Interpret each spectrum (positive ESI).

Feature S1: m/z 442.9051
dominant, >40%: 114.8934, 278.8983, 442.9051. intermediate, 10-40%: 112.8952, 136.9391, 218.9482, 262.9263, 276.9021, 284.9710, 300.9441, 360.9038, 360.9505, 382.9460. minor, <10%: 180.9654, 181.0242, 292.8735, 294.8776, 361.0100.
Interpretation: Likely inorganic or metal-containing ion. tR 0.4 min.

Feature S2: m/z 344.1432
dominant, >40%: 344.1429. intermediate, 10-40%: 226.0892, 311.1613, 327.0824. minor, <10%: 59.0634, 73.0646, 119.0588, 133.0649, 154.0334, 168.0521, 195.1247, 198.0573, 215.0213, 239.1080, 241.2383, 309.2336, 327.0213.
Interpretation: Composition C18H22N3O2S+; not identified further. tR 0.5 min.

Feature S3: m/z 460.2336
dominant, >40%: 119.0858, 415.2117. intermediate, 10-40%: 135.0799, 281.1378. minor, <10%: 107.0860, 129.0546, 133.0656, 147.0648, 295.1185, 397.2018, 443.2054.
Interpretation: By mass alone: 119.0858 C9H11+. Ranked ion formulas (unconfirmed): C25H34NO7+ (score 0.24, explains 100%). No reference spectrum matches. tR 0.8 min.

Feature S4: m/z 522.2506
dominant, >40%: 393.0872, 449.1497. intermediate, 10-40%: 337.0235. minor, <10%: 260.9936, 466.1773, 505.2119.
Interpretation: Ranked ion formulas (unconfirmed): C27H40NO7S+ (score 0.14, explains 95%). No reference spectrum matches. tR 0.9 min.

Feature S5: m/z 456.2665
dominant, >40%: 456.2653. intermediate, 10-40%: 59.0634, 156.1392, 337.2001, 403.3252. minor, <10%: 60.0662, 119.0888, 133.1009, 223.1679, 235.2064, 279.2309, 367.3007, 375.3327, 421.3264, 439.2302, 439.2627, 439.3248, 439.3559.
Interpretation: By mass alone: 156.1392 C9H18NO+, 133.1009 C10H13+. Formula: undetermined. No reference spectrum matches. tR 1.0 min.

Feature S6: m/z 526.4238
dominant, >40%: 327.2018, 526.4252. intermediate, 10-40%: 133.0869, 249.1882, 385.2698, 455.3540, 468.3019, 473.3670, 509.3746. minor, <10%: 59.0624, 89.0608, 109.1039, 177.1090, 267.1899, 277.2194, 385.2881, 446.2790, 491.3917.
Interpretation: Mass differences fit H2O + NH3 to 491.3917. By mass alone: 89.0608 C4H9O2+. Formula: undetermined. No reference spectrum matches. tR 1.2 min.

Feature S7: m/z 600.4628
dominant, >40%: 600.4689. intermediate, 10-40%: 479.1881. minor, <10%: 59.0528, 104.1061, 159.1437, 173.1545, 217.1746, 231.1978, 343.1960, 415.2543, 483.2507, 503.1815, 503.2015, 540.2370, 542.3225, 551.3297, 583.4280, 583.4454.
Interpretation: By mass alone: 173.1545 C10H21O2+, 104.1061 C5H14NO+. Commonly read as 104.1061 (choline), though other structures fit. Formula: undetermined. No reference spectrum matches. tR 1.3 min.

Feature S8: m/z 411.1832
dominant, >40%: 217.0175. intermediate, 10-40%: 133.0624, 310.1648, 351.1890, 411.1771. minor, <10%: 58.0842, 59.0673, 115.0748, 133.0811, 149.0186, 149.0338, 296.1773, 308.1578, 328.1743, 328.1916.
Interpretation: Ranked ion formulas (unconfirmed): C22H27N4O2S+ (score 0.46, explains 82%). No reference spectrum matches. tR 2.3 min.

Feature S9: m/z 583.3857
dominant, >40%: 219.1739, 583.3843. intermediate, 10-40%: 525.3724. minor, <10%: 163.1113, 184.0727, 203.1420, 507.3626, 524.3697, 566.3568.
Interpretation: Ion formula probably C33H51N4O5+. tR 2.6 min.
Possible structures for C33H47N3O5 [M+NH4]+ (probability): CC(C)(C)c1cc(Cn2c(=O)[nH]c(=O)n(Cc3cc(C(C)(C)C)c(O)c(C(C)(C)C)c3)c2=O)cc(C(C)(C)C)c1O 46%; none of these 54%

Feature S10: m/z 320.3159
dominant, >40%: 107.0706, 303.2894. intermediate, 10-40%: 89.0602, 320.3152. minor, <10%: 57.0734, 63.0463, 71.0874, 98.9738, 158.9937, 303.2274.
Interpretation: Mass differences fit NH3 to 303.2894. [M+NH4]+ of C18H38O3; a weak lead is 2-(2-tetradecoxyethoxy)ethanol, CCCCCCCCCCCCCCOCCOCCO or something close to it. tR 2.9 min.
Possible structures for C18H38O3 [M+NH4]+ (probability): 2-(2-tetradecoxyethoxy)ethanol, CCCCCCCCCCCCCCOCCOCCO 62%; none of these 38%

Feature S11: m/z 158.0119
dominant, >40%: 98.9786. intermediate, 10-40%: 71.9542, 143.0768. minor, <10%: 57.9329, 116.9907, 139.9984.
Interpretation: Likely inorganic or metal-containing ion. tR 3.8 min.

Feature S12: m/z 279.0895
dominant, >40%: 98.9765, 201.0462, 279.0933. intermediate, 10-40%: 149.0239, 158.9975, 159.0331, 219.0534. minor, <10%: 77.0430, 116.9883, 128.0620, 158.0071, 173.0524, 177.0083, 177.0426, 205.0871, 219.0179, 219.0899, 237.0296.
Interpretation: Likely metal adduct ion. tR 5.3 min.

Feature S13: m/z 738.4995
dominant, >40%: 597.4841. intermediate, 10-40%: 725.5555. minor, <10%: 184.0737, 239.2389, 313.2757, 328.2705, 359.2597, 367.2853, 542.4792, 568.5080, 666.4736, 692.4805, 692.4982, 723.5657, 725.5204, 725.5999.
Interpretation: Mass differences fit C2H8NO4P to 597.4841. Composition C41H73NO8P+; not identified further. tR 6.1 min.

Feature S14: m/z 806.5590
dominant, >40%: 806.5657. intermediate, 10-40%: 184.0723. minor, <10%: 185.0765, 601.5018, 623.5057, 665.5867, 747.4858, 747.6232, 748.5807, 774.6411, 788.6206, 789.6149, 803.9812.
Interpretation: Mass differences fit C3H9N to 747.4858. C46H81NO8P+; most likely C46H80NO8P as [M+H]+. No structure assigned. Class: Glycerophospholipids. tR 7.7 min.

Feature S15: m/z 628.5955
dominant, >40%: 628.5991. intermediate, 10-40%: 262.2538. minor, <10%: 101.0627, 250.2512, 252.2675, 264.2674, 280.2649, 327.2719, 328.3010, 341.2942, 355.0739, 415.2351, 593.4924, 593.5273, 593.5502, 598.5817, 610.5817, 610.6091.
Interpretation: Ion formula probably C42H78NO2+. This ion alone may not settle the call. tR 8.2 min.

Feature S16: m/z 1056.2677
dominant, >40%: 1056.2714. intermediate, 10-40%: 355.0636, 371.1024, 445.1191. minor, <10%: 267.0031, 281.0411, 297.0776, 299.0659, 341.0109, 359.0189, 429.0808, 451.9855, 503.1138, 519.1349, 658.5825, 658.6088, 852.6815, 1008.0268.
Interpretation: Likely siloxane background ion. tR 8.8 min.

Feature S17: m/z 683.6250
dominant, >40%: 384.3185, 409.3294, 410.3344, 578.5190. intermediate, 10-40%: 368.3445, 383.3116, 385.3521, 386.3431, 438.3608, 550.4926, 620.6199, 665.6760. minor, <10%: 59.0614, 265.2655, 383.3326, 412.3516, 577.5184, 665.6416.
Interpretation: Ion formula probably C41H83N2O5+. This ion alone may not settle the call. Some main peaks are unassigned, so the spectrum may be mixed. tR 8.9 min.

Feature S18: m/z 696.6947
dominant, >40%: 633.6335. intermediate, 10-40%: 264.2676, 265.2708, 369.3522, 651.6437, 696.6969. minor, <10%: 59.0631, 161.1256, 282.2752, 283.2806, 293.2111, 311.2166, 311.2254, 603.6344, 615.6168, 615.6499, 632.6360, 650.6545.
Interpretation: Mass differences fit C2H7N to 651.6437. Ranked ion formulas (unconfirmed): C48H90NO+ (score 0.29, explains 54%). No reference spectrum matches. tR 9.0 min.

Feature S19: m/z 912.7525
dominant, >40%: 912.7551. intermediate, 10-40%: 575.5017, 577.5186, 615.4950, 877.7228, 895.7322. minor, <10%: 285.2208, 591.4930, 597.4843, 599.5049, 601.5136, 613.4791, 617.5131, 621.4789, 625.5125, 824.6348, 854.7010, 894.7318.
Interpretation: Mass differences fit NH3 to 895.7322, H2O + NH3 to 877.7228. Formula: undetermined. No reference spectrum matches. tR 9.2 min.

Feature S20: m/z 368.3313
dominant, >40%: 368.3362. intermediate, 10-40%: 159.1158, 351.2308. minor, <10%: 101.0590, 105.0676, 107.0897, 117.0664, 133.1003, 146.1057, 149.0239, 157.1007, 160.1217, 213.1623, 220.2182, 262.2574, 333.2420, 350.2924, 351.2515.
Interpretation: By mass alone: 157.1007 C12H13+. Formula: undetermined. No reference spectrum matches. tR 9.3 min.

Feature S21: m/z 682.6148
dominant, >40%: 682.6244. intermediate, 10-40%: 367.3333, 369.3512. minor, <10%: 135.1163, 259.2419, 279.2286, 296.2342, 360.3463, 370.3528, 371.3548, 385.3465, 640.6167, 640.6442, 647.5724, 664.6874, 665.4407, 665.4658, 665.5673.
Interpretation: Ranked ion formulas (unconfirmed): C45H80NO3+ (score 0.14, explains 67%). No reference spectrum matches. tR 9.4 min.

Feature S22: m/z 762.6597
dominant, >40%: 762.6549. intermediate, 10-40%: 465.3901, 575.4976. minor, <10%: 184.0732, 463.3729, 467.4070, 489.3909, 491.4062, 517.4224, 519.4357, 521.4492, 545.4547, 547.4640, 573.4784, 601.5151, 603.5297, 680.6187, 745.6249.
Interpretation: Composition C47H88NO6+; not identified further. tR 9.4 min.

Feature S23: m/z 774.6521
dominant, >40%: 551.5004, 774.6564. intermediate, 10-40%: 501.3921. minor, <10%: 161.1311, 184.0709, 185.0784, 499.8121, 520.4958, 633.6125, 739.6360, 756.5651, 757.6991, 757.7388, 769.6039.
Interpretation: Ion formula probably C46H89NNaO6+. This ion alone may not settle the call. tR 9.6 min.

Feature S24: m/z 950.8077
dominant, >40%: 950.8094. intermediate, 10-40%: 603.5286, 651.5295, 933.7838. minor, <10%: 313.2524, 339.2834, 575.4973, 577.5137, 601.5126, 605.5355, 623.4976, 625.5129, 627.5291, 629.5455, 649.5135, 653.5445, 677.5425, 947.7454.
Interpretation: Mass differences fit NH3 to 933.7838. Ion formula probably C61H106NO6+. The selected precursor is its M+2 isotope peak. tR 10.5 min.

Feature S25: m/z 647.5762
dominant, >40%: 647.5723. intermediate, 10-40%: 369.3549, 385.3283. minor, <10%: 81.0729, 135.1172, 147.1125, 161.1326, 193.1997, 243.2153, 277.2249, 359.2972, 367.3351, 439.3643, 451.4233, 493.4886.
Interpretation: By mass alone: 161.1326 C12H17+, 147.1125 C6H15N2O2+. Formula: undetermined. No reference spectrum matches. tR 10.6 min.

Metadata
Run type: pooled QC
Method: positive mode
Project: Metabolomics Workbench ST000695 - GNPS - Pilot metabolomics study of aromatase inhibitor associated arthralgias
